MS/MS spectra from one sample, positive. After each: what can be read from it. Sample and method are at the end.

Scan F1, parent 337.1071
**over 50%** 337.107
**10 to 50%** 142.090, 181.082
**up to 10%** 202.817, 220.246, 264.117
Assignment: Best ion formula, uncertain: C20H17O5+. A better scan would help confirm this. Retention time: 1.7 min.

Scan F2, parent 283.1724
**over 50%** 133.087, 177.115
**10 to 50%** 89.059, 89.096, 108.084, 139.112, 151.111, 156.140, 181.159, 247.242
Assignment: Small ions: 89.096 C5H13O+, 89.059 C4H9O2+. No confident formula. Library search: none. Retention time: 2.0 min.

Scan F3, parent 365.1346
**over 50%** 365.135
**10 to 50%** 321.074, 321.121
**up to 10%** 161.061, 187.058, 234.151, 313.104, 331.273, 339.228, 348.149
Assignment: Best ion formula, uncertain: C20H22NaO5+. This ion alone may not settle the call. Retention time: 2.1 min.

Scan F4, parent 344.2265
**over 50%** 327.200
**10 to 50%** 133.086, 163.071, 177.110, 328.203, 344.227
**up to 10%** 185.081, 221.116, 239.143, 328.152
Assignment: Best ion formula, uncertain: C14H34NO8+. This ion alone may not settle the call. Retention time: 2.3 min.
Peaks: 133.086 C6H13O3+; 185.081 C9H13O4+; 327.200 C14H31O8+; 344.227 precursor

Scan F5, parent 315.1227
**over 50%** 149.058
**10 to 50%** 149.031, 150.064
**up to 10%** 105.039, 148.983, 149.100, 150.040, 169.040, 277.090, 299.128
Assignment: The ion is C18H19O5+. A better scan would help confirm this. Some main peaks are unassigned, so the spectrum may be mixed. Retention time: 2.4 min.

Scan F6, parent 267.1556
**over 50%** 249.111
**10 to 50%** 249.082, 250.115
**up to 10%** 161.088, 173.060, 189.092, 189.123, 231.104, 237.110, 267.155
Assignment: Best ion formula, uncertain: C15H23O4+. A better scan would help confirm this. Some main peaks are unassigned, so the spectrum may be mixed. Retention time: 2.8 min.

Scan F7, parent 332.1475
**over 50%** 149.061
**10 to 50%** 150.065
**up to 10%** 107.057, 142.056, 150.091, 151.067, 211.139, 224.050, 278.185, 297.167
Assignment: Ion C18H22NO5+, likely [M+NH4]+ of C18H18O5; structure open. A better scan would help confirm this. Retention time: 3.0 min.
Candidates for C18H18O5 [M+NH4]+, with the chance of each: Diethylene glycol dibenzoate, O=C(OCCOCCOC(=O)c1ccccc1)c1ccccc1 32%; other 68%
Peaks: 149.061 C9H9O2+; 150.091 C9H12NO+

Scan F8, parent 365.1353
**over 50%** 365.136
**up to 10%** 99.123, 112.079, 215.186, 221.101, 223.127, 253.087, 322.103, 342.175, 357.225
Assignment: The ion is C20H22NaO5+. This ion alone may not settle the call. Retention time: 3.2 min.

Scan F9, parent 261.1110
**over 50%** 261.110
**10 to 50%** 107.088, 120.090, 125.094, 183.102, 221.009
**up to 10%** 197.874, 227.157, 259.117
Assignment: Best ion formula, uncertain: C13H18NaO4+. This ion alone may not settle the call. Retention time: 3.4 min.

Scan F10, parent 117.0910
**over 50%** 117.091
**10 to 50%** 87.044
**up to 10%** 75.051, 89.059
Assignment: Ion C6H13O2+, likely [M+H]+ of C6H12O2; structure open. A better scan would help confirm this. Retention time: 3.4 min.
Candidates for C6H12O2 [M+H]+, with the chance of each: Butyl acetate, CCCCOC(C)=O 27%; Methyl pentanoate, CCCCC(=O)OC 20%; propyl propanoate, CCCOC(=O)CC 9%; other 44%
Peaks: 87.044 C4H7O2+; 89.059 C4H9O2+; 117.091 precursor

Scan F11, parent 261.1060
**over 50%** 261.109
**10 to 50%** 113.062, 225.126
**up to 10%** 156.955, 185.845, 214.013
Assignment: Best ion formula, uncertain: C13H18NaO4+. This ion alone may not settle the call. Retention time: 3.4 min.

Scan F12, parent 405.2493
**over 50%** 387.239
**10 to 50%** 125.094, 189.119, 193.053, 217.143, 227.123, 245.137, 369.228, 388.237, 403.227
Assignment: Best ion formula, uncertain: C20H37O8+. Retention time: 4.2 min.
Peaks: 125.094 C8H13O+; 217.143 C11H21O4+; 245.137 C12H21O5+; 369.228 C20H33O6+; 387.239 C20H35O7+

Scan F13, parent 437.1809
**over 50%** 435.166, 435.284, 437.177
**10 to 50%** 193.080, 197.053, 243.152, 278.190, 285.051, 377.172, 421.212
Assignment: Best ion formula, uncertain: C20H30NaO9+. A better scan would help confirm this. Retention time: 4.2 min.

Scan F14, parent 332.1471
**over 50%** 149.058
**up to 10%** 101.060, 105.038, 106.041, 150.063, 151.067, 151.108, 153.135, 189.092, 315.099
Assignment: The ion is C18H22NO5+. A better scan would help confirm this. Retention time: 4.4 min.
Peaks: 101.060 C5H9O2+; 149.058 C9H9O2+; 189.092 C12H13O2+

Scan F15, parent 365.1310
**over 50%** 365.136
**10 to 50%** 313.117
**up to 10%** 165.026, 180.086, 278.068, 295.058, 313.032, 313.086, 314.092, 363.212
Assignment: Best ion formula, uncertain: C20H22NaO5+. This ion alone may not settle the call. Retention time: 4.4 min.

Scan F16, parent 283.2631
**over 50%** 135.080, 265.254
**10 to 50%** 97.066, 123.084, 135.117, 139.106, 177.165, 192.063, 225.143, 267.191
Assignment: Ion C18H35O2+, likely [M+H]+ of C18H34O2; structure open. Some main peaks are unassigned, so the spectrum may be mixed. Retention time: 4.5 min.

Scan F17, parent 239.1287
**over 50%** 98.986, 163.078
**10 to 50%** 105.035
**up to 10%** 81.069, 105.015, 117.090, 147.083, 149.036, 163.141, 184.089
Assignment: The ion is C13H19O4+. A better scan would help confirm this. Some main peaks are unassigned, so the spectrum may be mixed. Retention time: 4.6 min.

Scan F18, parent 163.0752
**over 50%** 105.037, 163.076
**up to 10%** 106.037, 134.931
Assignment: Best ion formula, uncertain: C10H11O2+. Retention time: 4.7 min.

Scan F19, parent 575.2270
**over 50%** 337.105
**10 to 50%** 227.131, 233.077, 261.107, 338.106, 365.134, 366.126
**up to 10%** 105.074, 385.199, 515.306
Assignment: Ion C31H36NaO9+, likely [M+Na]+ of C31H36O9; structure open. A better scan would help confirm this. Retention time: 4.9 min.
Peaks: 233.077 C11H14NaO4+; 261.107 C13H18NaO4+; 365.134 C20H22NaO5+

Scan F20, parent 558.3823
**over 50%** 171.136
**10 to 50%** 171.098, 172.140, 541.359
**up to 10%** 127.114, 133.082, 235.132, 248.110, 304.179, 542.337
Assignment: Best ion formula, uncertain: C26H56NO11+. This ion alone may not settle the call. Retention time: 5.0 min.
Peaks: 127.114 C8H15O+; 171.136 C10H19O2+; 235.132 C14H19O3+; 248.110 C10H18NO6+; 304.179 C14H26NO6+; 541.359 C26H53O11+

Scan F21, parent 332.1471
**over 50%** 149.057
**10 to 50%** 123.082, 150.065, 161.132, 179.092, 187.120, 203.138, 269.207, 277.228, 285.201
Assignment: Best ion formula, uncertain: C18H22NO5+. A better scan would help confirm this. Some main peaks are unassigned, so the spectrum may be mixed. Retention time: 5.2 min.

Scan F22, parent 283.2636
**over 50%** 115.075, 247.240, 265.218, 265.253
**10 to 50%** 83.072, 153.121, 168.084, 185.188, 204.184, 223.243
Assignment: Best ion formula, uncertain: C18H35O2+. Some main peaks are unassigned, so the spectrum may be mixed. Retention time: 5.2 min.

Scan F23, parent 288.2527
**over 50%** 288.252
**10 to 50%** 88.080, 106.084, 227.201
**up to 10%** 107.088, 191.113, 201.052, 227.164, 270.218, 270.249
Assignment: The ion is C16H34NO3+. Retention time: 5.2 min.

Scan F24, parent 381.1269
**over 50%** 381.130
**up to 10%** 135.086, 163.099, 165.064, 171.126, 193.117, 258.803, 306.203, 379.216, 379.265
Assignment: Best ion formula, uncertain: C20H22NaO6+. This ion alone may not settle the call. Retention time: 5.3 min.

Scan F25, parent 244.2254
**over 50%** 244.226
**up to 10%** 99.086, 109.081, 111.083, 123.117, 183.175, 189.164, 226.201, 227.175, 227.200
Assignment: The ion is C14H30NO2+. A better scan would help confirm this. Retention time: 5.3 min.

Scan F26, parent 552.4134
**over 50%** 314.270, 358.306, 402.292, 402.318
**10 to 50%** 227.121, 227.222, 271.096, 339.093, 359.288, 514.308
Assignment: Ranked ion formulas (unconfirmed): C32H59NO4P+ (score 0.09, explains 62%). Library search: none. Retention time: 5.4 min.

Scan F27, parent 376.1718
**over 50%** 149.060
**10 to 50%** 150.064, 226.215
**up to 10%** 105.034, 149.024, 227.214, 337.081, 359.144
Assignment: [M+NH4]+ of C20H22O6, probably Triethylene glycol dibenzoate, O=C(OCCOCCOCCOC(=O)c1ccccc1)c1ccccc1. A better scan would help confirm this. Retention time: 5.5 min.
Candidates for C20H22O6 [M+NH4]+, with the chance of each: Triethylene glycol dibenzoate, O=C(OCCOCCOCCOC(=O)c1ccccc1)c1ccccc1 70%; other 30%
Peaks: 105.034 C7H5O+ benzoyl; 149.024 C8H5O3+; 149.060 C9H9O2+

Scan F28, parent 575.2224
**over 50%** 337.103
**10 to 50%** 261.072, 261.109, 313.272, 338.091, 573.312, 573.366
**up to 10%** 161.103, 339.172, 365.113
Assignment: Ion C31H36NaO9+, likely [M+Na]+ of C31H36O9; structure open. A better scan would help confirm this. Retention time: 5.6 min.
Peaks: 261.109 C13H18NaO4+; 337.103 C18H18NaO5+; 365.113 C23H18NaO3+

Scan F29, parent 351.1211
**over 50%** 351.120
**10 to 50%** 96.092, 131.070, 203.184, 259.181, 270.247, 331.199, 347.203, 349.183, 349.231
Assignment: Best ion formula, uncertain: C19H20NaO5+. This ion alone may not settle the call. Retention time: 5.8 min.

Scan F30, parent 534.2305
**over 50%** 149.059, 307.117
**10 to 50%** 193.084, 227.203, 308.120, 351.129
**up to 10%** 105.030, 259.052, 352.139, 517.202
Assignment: Ion C27H36NO10+, likely [M+NH4]+ of C27H32O10; structure open. Class: Benzene and substituted derivatives. Retention time: 5.8 min.
Candidates for C27H32O10 [M+NH4]+, with the chance of each: O=C(CCCC(=O)OCCOCCOC(=O)c1ccccc1)OCCOCCOC(=O)c1ccccc1 (in silico) 20%; other 80%
Peaks: 149.059 C9H9O2+; 227.203 C14H27O2+; 307.117 C16H19O6+; 351.129 C14H23O10+; 352.139 C17H22NO7+; 517.202 C27H33O10+

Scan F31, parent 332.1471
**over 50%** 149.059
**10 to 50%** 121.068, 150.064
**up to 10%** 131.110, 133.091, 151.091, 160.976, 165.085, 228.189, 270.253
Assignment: Ion C18H22NO5+, likely [M+NH4]+ of C18H18O5; structure open. A better scan would help confirm this. Retention time: 5.8 min.
Candidates for C18H18O5 [M+NH4]+, with the chance of each: Diethylene glycol dibenzoate, O=C(OCCOCCOC(=O)c1ccccc1)c1ccccc1 32%; other 68%
Peaks: 149.059 C9H9O2+

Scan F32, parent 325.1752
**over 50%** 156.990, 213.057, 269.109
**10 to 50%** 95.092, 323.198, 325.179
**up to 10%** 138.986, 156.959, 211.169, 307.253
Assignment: Best ion formula, uncertain: C14H30O6P+. A better scan would help confirm this. Some main peaks are unassigned, so the spectrum may be mixed. Retention time: 5.9 min.

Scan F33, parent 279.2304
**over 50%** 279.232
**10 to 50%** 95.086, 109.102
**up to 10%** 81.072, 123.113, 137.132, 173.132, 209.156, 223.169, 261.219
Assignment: The ion is C18H31O2+. Class: Fatty Acyls. Retention time: 5.9 min.
Peaks: 81.072 C6H9+; 95.086 C7H11+; 109.102 C8H13+; 137.132 C10H17+; 223.169 C14H23O2+; 261.219 C18H29O+; 279.232 precursor

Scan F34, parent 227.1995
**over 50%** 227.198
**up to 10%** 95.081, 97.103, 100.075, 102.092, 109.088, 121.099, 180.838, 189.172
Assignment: The ion is C14H27O2+. A better scan would help confirm this. Retention time: 6.3 min.

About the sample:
Organism: Homo sapiens
Mass spectrometer: maXis
Sample metadata: treatment: decomposition of donor body outdoors; material: skin swab; clinical group: deceased; extract: 80% methanol; method: reverse phase C18, positive ESI, maXis II
Title: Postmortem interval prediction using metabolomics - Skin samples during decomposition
